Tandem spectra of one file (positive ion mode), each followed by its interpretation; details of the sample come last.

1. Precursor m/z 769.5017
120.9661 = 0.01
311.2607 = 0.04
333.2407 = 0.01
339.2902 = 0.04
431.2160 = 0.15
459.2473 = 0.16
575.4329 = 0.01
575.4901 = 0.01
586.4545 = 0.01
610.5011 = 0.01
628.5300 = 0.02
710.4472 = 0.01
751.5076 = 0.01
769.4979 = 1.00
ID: Best ion formula, uncertain: C40H75NaO10P+. Class: Glycerophospholipids. Confidence 0.69. Eluted at 5.0 min.
Assigned peaks: 311.2607 C19H35O3+ | 333.2407 C19H34NaO3+ | 339.2902 C21H39O3+ | 431.2160 C19H37NaO7P+ | 459.2473 C21H41NaO7P+ | 769.4979 precursor

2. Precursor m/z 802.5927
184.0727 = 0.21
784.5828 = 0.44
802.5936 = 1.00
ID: Probably PC 36:2;O, C44H84NO9P, as [M+H]+. A better scan would help confirm this. Confidence 0.73. Eluted at 5.0 min.
Assigned peaks: 184.0727 C5H15NO4P+ | 784.5828 C44H83NO8P+ loss of H2O | 802.5936 precursor

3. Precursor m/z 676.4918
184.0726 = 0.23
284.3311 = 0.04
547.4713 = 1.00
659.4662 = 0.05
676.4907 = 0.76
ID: Probably PC 28:1, C36H70NO8P, as [M+H]+. Confidence 0.84. Eluted at 5.0 min.
Assigned peaks: 184.0726 C5H15NO4P+ | 284.3311 C19H42N+ | 547.4713 C35H63O4+ | 659.4662 C36H68O8P+ loss of NH3 | 676.4907 precursor

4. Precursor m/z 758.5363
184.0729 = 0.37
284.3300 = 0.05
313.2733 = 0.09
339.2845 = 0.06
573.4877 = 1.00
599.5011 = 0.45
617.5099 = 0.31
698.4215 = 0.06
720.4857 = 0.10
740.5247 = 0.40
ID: Best ion formula, uncertain: C41H77NO9P+. Confidence 0.65. Eluted at 5.0 min.
Assigned peaks: 184.0729 C5H15NO4P+ | 284.3300 C19H42N+ | 313.2733 C19H37O3+ | 573.4877 C37H65O4+ | 599.5011 C39H67O4+ | 617.5099 C39H70O3P+ | 740.5247 C41H75NO8P+ loss of H2O

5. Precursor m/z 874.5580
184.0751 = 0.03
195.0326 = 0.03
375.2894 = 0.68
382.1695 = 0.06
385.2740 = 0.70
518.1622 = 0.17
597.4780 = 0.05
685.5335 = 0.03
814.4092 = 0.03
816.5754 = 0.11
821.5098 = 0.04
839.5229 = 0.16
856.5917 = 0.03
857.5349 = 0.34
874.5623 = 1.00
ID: Mass differences fit NH3 to 857.5349, H2O + NH3 to 839.5229. Eluted at 5.0 min.

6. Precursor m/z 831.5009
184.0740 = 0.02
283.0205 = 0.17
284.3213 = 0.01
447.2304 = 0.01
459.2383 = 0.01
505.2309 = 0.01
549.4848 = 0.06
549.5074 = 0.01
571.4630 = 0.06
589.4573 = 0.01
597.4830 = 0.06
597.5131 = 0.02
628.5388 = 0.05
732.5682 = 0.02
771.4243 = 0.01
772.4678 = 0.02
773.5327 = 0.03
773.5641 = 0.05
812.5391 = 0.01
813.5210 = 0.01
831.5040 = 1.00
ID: C41H77NaO13P+; most likely C41H77O13P as [M+Na]+. No structure assigned. Class: Glycerophospholipids. Confidence 0.73. Eluted at 5.1 min.
Assigned peaks: 459.2383 C19H40O10P+ | 549.4848 C33H66NaO4+ | 549.5074 C39H65O+ | 831.5040 precursor

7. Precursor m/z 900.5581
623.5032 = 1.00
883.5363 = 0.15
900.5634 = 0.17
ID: C47H83NO13P+; most likely C47H79O13P as [M+NH4]+. No structure assigned. Class: Glycerophospholipids. Confidence 0.90. Eluted at 5.1 min.
Assigned peaks: 883.5363 C47H80O13P+ loss of NH3 | 900.5634 precursor

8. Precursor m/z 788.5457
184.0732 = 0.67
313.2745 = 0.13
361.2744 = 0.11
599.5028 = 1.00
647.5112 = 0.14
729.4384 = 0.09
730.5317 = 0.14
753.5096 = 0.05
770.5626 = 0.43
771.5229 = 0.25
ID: Best ion formula, uncertain: C42H79NO10P+. Confidence 0.86. Eluted at 5.2 min.
Assigned peaks: 184.0732 C5H15NO4P+ | 313.2745 C19H37O3+ | 361.2744 C23H37O3+ | 599.5028 C39H67O4+ | 753.5096 C42H74O9P+ loss of H2O + NH3 | 771.5229 C42H76O10P+ loss of NH3

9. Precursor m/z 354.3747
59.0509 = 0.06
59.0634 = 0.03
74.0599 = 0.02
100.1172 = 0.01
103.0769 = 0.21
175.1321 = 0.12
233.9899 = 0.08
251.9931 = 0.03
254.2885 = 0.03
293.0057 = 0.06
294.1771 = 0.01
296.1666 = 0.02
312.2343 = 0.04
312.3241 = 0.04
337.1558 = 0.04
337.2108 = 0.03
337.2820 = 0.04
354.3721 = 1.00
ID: Best ion formula, uncertain: C23H48NO+. A better scan would help confirm this. Eluted at 5.2 min.

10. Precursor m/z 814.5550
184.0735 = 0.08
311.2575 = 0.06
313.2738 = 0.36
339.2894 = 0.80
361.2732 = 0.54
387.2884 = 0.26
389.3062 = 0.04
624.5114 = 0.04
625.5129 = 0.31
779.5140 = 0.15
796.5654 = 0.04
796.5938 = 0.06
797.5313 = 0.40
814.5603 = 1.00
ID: C44H81NO10P+; most likely C44H77O10P as [M+NH4]+. No structure assigned. Class: Glycerophospholipids. Confidence 0.90. Eluted at 5.3 min.
Assigned peaks: 184.0735 C5H15NO4P+ | 311.2575 C19H35O3+ | 313.2738 C19H37O3+ | 339.2894 C21H39O3+ | 361.2732 C23H37O3+ | 387.2884 C25H39O3+ | 389.3062 C25H41O3+ | 624.5114 C37H71NO4P+ | 797.5313 C44H78O10P+ loss of NH3 | 814.5603 precursor

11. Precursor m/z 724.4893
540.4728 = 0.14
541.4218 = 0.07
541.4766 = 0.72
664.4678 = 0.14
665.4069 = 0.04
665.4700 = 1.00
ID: Best ion formula, uncertain: C38H72NNaO8P+. Eluted at 5.4 min.

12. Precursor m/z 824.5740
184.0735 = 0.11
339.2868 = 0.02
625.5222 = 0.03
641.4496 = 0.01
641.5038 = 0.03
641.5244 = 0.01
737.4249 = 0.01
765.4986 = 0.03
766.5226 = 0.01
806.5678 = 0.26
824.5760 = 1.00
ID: Tentatively the lipid PC 38:5;O (C46H82NO9P, [M+H]+). Confidence 0.56. Eluted at 5.4 min.
Assigned peaks: 184.0735 C5H15NO4P+ | 625.5222 C41H69O4+ | 806.5678 C46H81NO8P+ loss of H2O | 824.5760 precursor

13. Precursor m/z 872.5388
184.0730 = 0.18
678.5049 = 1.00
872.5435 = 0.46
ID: Best ion formula, uncertain: C47H80NNaO10P+. Another ion of the same compound would help confirm this. Eluted at 5.5 min.

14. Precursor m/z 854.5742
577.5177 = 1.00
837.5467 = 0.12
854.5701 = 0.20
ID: Tentatively the lipid PI 34:1 (C43H81O13P, [M+NH4]+). Confidence 0.58. Eluted at 5.7 min.
Assigned peaks: 577.5177 C37H69O4+ | 837.5467 C43H82O13P+ loss of NH3 | 854.5701 precursor

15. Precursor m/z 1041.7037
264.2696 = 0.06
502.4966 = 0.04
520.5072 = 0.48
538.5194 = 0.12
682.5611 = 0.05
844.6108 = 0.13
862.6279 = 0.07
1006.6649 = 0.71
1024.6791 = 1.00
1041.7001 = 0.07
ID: C52H101N2O18+; most likely C52H97NO18 as [M+NH4]+. No structure assigned. Class: Sphingolipids. Confidence 0.98. Eluted at 5.8 min.
Structure candidates for C52H97NO18 [M+NH4]+, most likely first: 0.30 CCCCCCCCCCCCCC=CC(O)C(COC1OC(CO)C(OC2OC(CO)C(OC3OC(CO)C(O)C(O)C3O)C(O)C2O)C(O)C1O)NC(=O)CCCCCCCCCCCCCCC | 0.09 iGb3Cer d18:0/16:1, CCCCCCCCCC=CCCCCC(=O)NC(COC1OC(CO)C(OC2OC(CO)C(O)C(OC3OC(CO)C(O)C(O)C3O)C2O)C(O)C1O)C(O)CCCCCCCCCCCCCCC | 0.06 CCCCCCCCCCCCCC=CC(O)C(COC1OC(COC2OC(COC3OC(CO)C(O)C(O)C3O)C(O)C(O)C2O)C(O)C(O)C1O)NC(=O)CCCCCCCCCCCCCCC | 0.03 CCCCCCCCCCC=CCCCCCCCCCCCC(=O)NC(COC1OC(CO)C(OC2OC(CO)C(OC3OC(CO)C(O)C(O)C3O)C(O)C2O)C(O)C1O)C(O)CCCCCCC | 0.52 none of these
Assigned peaks: 264.2696 C18H34N+ | 502.4966 C34H64NO+ | 682.5611 C40H76NO7+ | 844.6108 C46H86NO12+ | 862.6279 C46H88NO13+ | 1006.6649 C52H96NO17+ loss of H2O + NH3 | 1024.6791 C52H98NO18+ loss of NH3 | 1041.7001 precursor

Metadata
Species: Homo sapiens
Method: positive mode QTOF
Strain: HepG2
Material: cultured liver cells
Study: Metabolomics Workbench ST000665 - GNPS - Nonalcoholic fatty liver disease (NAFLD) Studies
